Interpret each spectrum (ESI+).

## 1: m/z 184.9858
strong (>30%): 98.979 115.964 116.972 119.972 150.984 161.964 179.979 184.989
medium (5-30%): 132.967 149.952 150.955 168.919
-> Likely inorganic or metal-containing ion. A better scan would help confirm this. (p = 0.75). Observed at 554 s.

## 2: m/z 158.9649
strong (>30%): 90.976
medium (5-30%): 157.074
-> Reads as salt cluster ion (C2H2O4Na3+). A better scan would help confirm this. (p = 0.95). Observed at 557 s.

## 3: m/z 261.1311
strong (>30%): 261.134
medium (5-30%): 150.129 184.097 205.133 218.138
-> Tentative composition C10H22NaO6+. Another ion of the same compound would help confirm this. Observed at 561 s.

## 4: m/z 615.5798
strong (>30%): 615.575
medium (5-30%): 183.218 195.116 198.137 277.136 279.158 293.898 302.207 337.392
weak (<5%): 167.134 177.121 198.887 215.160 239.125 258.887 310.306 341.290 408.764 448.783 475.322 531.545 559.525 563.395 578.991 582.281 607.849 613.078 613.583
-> Tentative composition C38H76N2NaO2+. Another ion of the same compound would help confirm this. Observed at 565 s.

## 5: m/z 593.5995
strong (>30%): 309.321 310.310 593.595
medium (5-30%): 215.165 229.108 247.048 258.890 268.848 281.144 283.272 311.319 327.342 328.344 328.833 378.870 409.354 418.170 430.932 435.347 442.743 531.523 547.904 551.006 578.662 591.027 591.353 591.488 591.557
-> Tentative composition C38H77N2O2+. Observed at 569 s.

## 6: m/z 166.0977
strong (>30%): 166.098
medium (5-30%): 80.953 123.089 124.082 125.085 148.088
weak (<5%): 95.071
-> Tentative composition C8H12N3O+. A better scan would help confirm this. Observed at 576 s.

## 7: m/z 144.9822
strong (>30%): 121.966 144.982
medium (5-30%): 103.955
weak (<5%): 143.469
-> The ion is C5H2N2NaS+. A better scan would help confirm this. Much of the strong signal is not assigned to this ion. Observed at 582 s.

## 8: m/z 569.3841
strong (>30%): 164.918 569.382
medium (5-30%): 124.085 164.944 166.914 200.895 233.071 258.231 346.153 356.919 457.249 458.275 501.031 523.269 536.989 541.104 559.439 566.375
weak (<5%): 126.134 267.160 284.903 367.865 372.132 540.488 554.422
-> The ion is C33H54NaO6+. Another ion of the same compound would help confirm this. Observed at 583 s.

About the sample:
Species: Homo sapiens
MS platform: maXis
Sample metadata: material: facial skin swab; method: C18 reverse phase, ESI positive, maXis; clinical group: healthy; extract: ethanol-water 1:1
Title: Shiseido skin samples
MassIVE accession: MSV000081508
